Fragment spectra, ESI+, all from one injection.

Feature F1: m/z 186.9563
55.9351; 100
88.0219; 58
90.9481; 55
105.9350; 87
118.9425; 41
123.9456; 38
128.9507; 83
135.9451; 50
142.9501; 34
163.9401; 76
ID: Reads as inorganic or metal-containing ion. Retention time: 3.2 min.

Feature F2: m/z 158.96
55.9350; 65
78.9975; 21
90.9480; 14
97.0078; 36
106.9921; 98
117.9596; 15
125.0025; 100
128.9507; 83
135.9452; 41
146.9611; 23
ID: Reads as inorganic or metal-containing ion. Retention time: 3.2 min.

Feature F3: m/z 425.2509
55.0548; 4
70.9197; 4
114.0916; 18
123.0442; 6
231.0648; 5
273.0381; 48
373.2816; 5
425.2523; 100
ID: Low-mass fragments fit 123.0442 C7H7O2+, 114.0916 C6H12NO+, 55.0548 C4H7+. Retention time: 3.2 min.

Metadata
Organism or sample type: Euphorbiaceae
Mass spectrometer: Q-Exactive Plus
Preparation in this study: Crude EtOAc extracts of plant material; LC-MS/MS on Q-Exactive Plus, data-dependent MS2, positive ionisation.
Material: plant crude extract
Extract: ethyl acetate
Setting: New Caledonia
Method: Q-Exactive Plus, ddMS2, positive mode
Dataset: New Caledonian Euphorbiaceae part2
